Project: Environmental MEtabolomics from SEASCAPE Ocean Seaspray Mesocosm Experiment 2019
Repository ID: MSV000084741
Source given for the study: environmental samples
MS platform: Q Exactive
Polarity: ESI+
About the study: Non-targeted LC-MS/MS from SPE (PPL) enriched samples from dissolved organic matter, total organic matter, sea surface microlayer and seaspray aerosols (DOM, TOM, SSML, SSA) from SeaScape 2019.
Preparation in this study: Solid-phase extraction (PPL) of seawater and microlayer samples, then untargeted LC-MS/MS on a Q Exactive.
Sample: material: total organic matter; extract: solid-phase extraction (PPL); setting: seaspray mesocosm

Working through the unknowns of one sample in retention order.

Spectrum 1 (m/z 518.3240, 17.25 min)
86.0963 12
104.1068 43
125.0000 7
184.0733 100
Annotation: C26H49NO7P+; most likely C26H48NO7P as [M+H]+. No structure assigned. Class: Glycerophospholipids. (p = 0.90).
Peaks: m/z 184.0733 C5H15NO4P+ | m/z 125.0000 C2H6O4P+ | m/z 104.1068 C5H14NO+ | m/z 86.0963 C5H12N+

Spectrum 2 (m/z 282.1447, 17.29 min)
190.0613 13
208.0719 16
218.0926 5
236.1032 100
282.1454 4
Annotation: Tentatively CCOC(=O)C(=CNc1cc(C)nn1C)C(=O)OCC (C13H19N3O4, [M+H]+). (p = 0.52).
Peaks: m/z 282.1454 precursor | m/z 236.1032 C11H14N3O3+ | m/z 218.0926 C11H12N3O2+ | m/z 208.0719 C9H10N3O3+ | m/z 190.0613 C11H10O3+•
Ranked candidates for C13H19N3O4 [M+H]+: CCOC(=O)C(=CNc1cc(C)nn1C)C(=O)OCC 0.52 | CCOC(=O)C(=CNc1ccnn1CC)C(=O)OCC 0.06 | CCOC(=O)Nc1cc(NC(=O)OCC)c(C)nc1C 0.05 | other 0.37

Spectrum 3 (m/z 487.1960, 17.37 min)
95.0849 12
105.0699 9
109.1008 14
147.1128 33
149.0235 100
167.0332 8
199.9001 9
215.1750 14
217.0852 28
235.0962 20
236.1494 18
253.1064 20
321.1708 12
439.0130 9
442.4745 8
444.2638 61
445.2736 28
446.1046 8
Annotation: Tentative composition C26H31O9+. (p = 0.53).
Peaks: m/z 253.1064 C13H17O5+ | m/z 235.0962 C13H15O4+ | m/z 217.0852 C13H13O3+ | m/z 167.0332 C8H7O4+ | m/z 149.0235 C8H5O3+ | m/z 109.1008 C8H13+ | m/z 105.0699 C8H9+ | m/z 95.0849 C7H11+
Ranked candidates for C26H30O9 [M+H]+: CC(C)=CCc1c(OC2OC(CO)C(O)C(O)C2O)ccc(C(=O)C=Cc2ccc(O)cc2)c1O 0.21 | other 0.79

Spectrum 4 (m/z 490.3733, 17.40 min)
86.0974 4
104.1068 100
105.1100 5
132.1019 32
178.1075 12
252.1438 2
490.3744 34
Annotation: Likely LDGCC 16:0, CCCCCCCCCCCCCCCC(=O)OCC(O)COC(OCC[N+](C)(C)C)C(=O)[O-] or a close isomer (C26H51NO7, [M+H]+). (p = 0.83).
Peaks: m/z 490.3744 precursor | m/z 178.1075 C7H16NO4+ | m/z 132.1019 C6H14NO2+ | m/z 104.1068 C5H14NO+
Ranked candidates for C26H51NO7 [M+H]+: LDGCC 16:0, CCCCCCCCCCCCCCCC(=O)OCC(O)COC(OCC[N+](C)(C)C)C(=O)[O-] 0.83 | other 0.17

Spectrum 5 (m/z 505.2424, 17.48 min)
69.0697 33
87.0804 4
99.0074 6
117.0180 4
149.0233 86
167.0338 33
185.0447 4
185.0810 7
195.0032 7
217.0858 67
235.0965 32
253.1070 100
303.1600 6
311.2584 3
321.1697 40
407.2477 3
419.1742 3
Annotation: Tentative composition C27H37O9+. (p = 0.64).
Peaks: m/z 321.1697 C18H25O5+ | m/z 253.1070 C13H17O5+ | m/z 235.0965 C13H15O4+ | m/z 217.0858 C13H13O3+ | m/z 185.0810 C9H13O4+ | m/z 167.0338 C8H7O4+ | m/z 149.0233 C8H5O3+ | m/z 99.0074 C4H3O3+ | m/z 69.0697 C5H9+

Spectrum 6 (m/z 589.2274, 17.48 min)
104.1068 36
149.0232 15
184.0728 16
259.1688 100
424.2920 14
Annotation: C30H37O12+; most likely C30H36O12 as [M+H]+. No structure assigned. A better scan would help confirm this. (p = 0.75).
Peaks: m/z 259.1688 C17H23O2+ | m/z 184.0728 C9H12O4+• | m/z 149.0232 C8H5O3+

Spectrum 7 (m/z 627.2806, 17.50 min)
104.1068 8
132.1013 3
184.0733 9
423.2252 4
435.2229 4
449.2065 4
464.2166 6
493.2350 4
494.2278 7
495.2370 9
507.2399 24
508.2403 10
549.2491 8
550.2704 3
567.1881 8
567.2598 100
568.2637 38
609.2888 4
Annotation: C35H39N4O7+; most likely C35H38N4O7 as [M+H]+. No structure assigned. Class: Tetrapyrroles and derivatives. (p = 0.78).
Peaks: m/z 567.2598 C33H35N4O5+ | m/z 549.2491 C33H33N4O4+ | m/z 494.2278 C27H32N3O6+ | m/z 464.2166 C26H30N3O5+ | m/z 435.2229 C21H31N4O6+ | m/z 104.1068 C5H14NO+
Ranked candidates for C35H38N4O7 [M+H]+: CCC1c2cc3[nH]c4c(c3C)C(=O)C(O)(C(=O)OC)c4c3nc(cc4[nH]c(cc(n2)C1C)c(C(C)=O)c4C)C(C)C3CCC(=O)O 0.42 | other 0.58

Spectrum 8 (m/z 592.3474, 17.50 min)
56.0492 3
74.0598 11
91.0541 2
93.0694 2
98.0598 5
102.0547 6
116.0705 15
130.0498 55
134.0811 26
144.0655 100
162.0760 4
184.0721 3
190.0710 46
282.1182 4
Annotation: Small ions: 144.0655 C6H10NO3+, 134.0811 C5H12NO3+, 130.0498 C5H8NO3+, 116.0705 C5H10NO2+, 102.0547 C4H8NO2+, 74.0598 C3H8NO+. Ranked ion formulas (unconfirmed): C32H50NO9+, score 0.84. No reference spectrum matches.

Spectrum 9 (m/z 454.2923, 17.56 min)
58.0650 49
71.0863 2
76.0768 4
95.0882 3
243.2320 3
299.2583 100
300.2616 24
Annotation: [M+H]+ of C21H44NO7P; a weak lead is CCC(C)CCCCCCCCCCC(=O)OCC(O)COP(=O)(O)OCCNC or something close to it. Class: Glycerophospholipids. A better scan would help confirm this. (p = 0.59).
Peaks: m/z 299.2583 C18H35O3+ | m/z 58.0650 C3H8N+
Ranked candidates for C21H44NO7P [M+H]+: CCC(C)CCCCCCCCCCC(=O)OCC(O)COP(=O)(O)OCCNC 0.59 | other 0.41

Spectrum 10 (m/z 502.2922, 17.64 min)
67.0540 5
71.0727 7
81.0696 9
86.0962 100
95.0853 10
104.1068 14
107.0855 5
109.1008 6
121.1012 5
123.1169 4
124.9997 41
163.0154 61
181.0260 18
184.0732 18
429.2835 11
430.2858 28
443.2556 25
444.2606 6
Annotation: C25H45NO7P+; most likely C25H44NO7P as [M+H]+. No structure assigned. Class: Glycerophospholipids. (p = 0.77).
Peaks: m/z 443.2556 C23H40O6P+ | m/z 184.0732 C5H15NO4P+ | m/z 181.0260 C5H10O5P+ | m/z 163.0154 C5H8O4P+ | m/z 124.9997 C2H6O4P+ | m/z 123.1169 C9H15+ | m/z 121.1012 C9H13+ | m/z 109.1008 C8H13+ | m/z 107.0855 C8H11+ | m/z 104.1068 C5H14NO+ | m/z 95.0853 C7H11+ | m/z 86.0962 C5H12N+ | m/z 81.0696 C6H9+ | m/z 67.0540 C5H7+
Ranked candidates for C25H44NO7P [M+H]+: C[N+](C)(C)CCOP(=O)([O-])OCC(O)COC(=O)CCCCCCCCCCc1ccccc1 (in silico) 0.08 | other 0.92

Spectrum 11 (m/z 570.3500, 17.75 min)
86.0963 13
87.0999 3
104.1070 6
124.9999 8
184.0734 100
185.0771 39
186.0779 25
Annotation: Small ions: 104.1070 C5H14NO+, 86.0963 C5H12N+. Formula: undetermined. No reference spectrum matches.

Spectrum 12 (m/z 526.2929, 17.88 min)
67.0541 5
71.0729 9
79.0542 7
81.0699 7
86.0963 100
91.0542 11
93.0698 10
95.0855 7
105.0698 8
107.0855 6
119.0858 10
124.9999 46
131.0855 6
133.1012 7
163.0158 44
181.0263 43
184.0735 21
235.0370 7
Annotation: Tentatively the lipid LPE 22:6 (C27H44NO7P, [M+H]+). (p = 0.52).
Peaks: m/z 235.0370 C8H12O6P+ | m/z 184.0735 C5H15NO4P+ | m/z 181.0263 C5H10O5P+ | m/z 163.0158 C5H8O4P+ | m/z 133.1012 C10H13+ | m/z 131.0855 C10H11+ | m/z 124.9999 C2H6O4P+ | m/z 119.0858 C9H11+ | m/z 107.0855 C8H11+ | m/z 105.0698 C8H9+ | m/z 95.0855 C7H11+ | m/z 93.0698 C7H9+ | m/z 91.0542 C7H7+ | m/z 86.0963 C5H12N+ | m/z 81.0699 C6H9+ | m/z 79.0542 C6H7+ | m/z 67.0541 C5H7+

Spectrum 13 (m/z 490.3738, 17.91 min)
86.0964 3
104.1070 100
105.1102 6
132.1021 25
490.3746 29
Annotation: Likely LDGCC 16:0, CCCCCCCCCCCCCCCC(=O)OCC(O)COC(OCC[N+](C)(C)C)C(=O)[O-] or a close isomer (C26H51NO7, [M+H]+). (p = 0.84).
Peaks: m/z 490.3746 precursor | m/z 132.1021 C6H14NO2+ | m/z 104.1070 C5H14NO+
Ranked candidates for C26H51NO7 [M+H]+: LDGCC 16:0, CCCCCCCCCCCCCCCC(=O)OCC(O)COC(OCC[N+](C)(C)C)C(=O)[O-] 0.84 | other 0.16

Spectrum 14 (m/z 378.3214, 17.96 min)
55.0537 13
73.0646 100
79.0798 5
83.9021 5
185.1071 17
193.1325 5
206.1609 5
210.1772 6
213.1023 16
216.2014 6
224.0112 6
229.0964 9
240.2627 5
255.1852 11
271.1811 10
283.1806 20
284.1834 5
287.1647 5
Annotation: Tentative composition C20H44NO5+. A better scan would help confirm this. (p = 0.71).
Peaks: m/z 73.0646 C4H9O+ | m/z 55.0537 C4H7+

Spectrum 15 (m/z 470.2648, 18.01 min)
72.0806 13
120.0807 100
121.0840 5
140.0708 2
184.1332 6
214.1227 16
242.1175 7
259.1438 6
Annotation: Tentative composition C26H36N3O5+. (p = 0.69).
Peaks: m/z 259.1438 C15H19N2O2+ | m/z 242.1175 C15H16NO2+ | m/z 214.1227 C14H16NO+ | m/z 184.1332 C10H18NO2+ | m/z 120.0807 C8H10N+ | m/z 72.0806 C4H10N+

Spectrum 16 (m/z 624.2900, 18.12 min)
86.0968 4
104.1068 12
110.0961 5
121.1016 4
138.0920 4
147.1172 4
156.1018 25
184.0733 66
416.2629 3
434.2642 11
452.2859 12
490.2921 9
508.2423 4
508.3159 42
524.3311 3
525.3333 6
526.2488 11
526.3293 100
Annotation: Small ions: 156.1018 C8H14NO2+, 104.1068 C5H14NO+. Formula: undetermined. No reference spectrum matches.

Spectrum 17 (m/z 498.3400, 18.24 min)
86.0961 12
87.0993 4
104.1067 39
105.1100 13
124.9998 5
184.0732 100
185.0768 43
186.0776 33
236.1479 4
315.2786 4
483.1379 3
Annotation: Small ions: 104.1067 C5H14NO+, 86.0961 C5H12N+. Often a marker: 104.1067 (choline); isomers are possible. Formula: undetermined. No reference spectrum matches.

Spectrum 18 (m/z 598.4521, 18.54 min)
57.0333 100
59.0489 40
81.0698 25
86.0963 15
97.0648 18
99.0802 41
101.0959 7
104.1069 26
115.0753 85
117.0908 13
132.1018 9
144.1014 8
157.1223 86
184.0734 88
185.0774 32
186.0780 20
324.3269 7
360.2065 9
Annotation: Small ions: 157.1223 C9H17O2+, 144.1014 C7H14NO2+, 132.1018 C6H14NO2+, 117.0908 C6H13O2+, 115.0753 C6H11O2+, 104.1069 C5H14NO+, 101.0959 C6H13O+, 99.0802 C6H11O+, 97.0648 C6H9O+, 86.0963 C5H12N+, 81.0698 C6H9+, 59.0489 C3H7O+, 57.0333 C3H5O+. Often a marker: 104.1069 (choline); isomers are possible. Formula: undetermined. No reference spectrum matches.

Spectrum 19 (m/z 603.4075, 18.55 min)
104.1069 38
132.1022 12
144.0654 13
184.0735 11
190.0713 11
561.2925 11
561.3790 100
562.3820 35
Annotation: Small ions: 144.0654 C6H10NO3+, 132.1022 C6H14NO2+, 104.1069 C5H14NO+. Often a marker: 104.1069 (choline); isomers are possible. Formula: undetermined. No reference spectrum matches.

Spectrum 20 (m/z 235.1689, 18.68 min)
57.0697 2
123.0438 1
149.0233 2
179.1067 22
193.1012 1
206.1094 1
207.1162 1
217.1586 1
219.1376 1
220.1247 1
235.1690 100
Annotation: Likely 3,5-Ditert-butyl-4-hydroxybenzaldehyde, CC(C)(C)c1cc(C=O)cc(C(C)(C)C)c1O (C15H22O2, [M+H]+). (p = 0.87).
Peaks: m/z 235.1690 precursor | m/z 179.1067 C11H15O2+ (piece *c1cc(C=O)cc(C(C)(C)C)c1O) | m/z 57.0697 C4H9+ (piece *C(C)(C)C)
Ranked candidates for C15H22O2 [M+H]+: 3,5-Ditert-butyl-4-hydroxybenzaldehyde, CC(C)(C)c1cc(C=O)cc(C(C)(C)C)c1O 0.87 | 3,5-Di-tert-butylsalicylaldehyde, CC(C)(C)c1cc(C=O)c(O)c(C(C)(C)C)c1 0.05 | other 0.08

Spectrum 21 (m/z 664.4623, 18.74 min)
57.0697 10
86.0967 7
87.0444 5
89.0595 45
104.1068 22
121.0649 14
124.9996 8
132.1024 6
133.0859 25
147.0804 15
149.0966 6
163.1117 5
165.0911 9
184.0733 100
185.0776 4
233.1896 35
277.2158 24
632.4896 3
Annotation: Small ions: 165.0911 C10H13O2+, 163.1117 C11H15O+, 133.0859 C6H13O3+, 132.1024 C6H14NO2+, 121.0649 C8H9O+, 104.1068 C5H14NO+, 89.0595 C4H9O2+, 87.0444 C4H7O2+, 86.0967 C5H12N+, 57.0697 C4H9+. Often a marker: 133.0859 (polyethylene glycol unit), 104.1068 (choline), 89.0595 (polyethylene glycol unit); isomers are possible. Formula: undetermined. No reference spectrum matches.

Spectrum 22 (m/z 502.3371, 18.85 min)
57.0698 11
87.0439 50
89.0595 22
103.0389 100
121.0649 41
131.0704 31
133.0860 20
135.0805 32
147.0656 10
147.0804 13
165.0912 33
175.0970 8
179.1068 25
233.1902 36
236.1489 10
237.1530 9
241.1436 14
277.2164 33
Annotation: Tentatively CC(C)(C)CC(C)(C)c1ccc(OCCOCCOCCOCCOCCOCC(=O)O)cc1 (C26H44O8, [M+NH4]+). (p = 0.57).
Peaks: m/z 277.2164 C18H29O2+ | m/z 241.1436 C13H21O4+ | m/z 236.1489 C10H22NO5+ | m/z 233.1902 C16H25O+ | m/z 179.1068 C11H15O2+ | m/z 175.0970 C8H15O4+ | m/z 165.0912 C10H13O2+ | m/z 147.0804 C10H11O+ | m/z 147.0656 C6H11O4+ | m/z 135.0805 C9H11O+ | m/z 133.0860 C6H13O3+ | m/z 131.0704 C6H11O3+ | m/z 121.0649 C8H9O+ | m/z 103.0389 C4H7O3+ | m/z 89.0595 C4H9O2+ | m/z 87.0439 C4H7O2+ | m/z 57.0698 C4H9+
Ranked candidates for C26H44O8 [M+NH4]+: CC(C)(C)CC(C)(C)c1ccc(OCCOCCOCCOCCOCCOCC(=O)O)cc1 0.57 | CCCCCCCCc1ccc(OCCOCCOCCOCCOCCOCC(=O)O)cc1 0.12 | CCCCCC(C)(C)c1ccc(OCCOCCOCCOCCOCCOCC(=O)O)cc1 0.03 | other 0.28

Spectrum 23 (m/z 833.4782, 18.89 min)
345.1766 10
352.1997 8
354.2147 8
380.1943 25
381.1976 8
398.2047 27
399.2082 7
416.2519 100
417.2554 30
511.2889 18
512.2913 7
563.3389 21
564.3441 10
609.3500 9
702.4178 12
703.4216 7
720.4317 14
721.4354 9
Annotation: C43H66N6NaO9+; most likely C43H66N6O9 as [M+Na]+. No structure assigned. A better scan would help confirm this. (p = 0.85).
Peaks: m/z 702.4178 C38H57N5NaO6+ | m/z 416.2519 C21H35N3NaO4+ | m/z 398.2047 C20H29N3NaO4+ | m/z 380.1943 C20H27N3NaO3+ | m/z 354.2147 C19H29N3NaO2+ | m/z 352.1997 C19H27N3NaO2+ | m/z 345.1766 C14H25N4O6+

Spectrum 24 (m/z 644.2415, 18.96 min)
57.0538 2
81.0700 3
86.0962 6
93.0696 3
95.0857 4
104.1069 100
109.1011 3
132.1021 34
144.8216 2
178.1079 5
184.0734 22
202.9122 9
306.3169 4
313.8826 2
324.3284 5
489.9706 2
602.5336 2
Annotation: Small ions: 132.1021 C6H14NO2+, 104.1069 C5H14NO+, 86.0962 C5H12N+. Often a marker: 104.1069 (choline); isomers are possible. Ranked ion formulas (unconfirmed): C25H42NO18+, score 0.34. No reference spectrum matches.

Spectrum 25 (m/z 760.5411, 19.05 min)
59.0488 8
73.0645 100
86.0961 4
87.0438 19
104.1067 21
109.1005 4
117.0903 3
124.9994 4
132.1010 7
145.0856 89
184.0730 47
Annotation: Small ions: 145.0856 C7H13O3+, 104.1067 C5H14NO+, 87.0438 C4H7O2+, 73.0645 C4H9O+, 59.0488 C3H7O+. Often a marker: 104.1067 (choline); isomers are possible. Formula: undetermined. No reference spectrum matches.
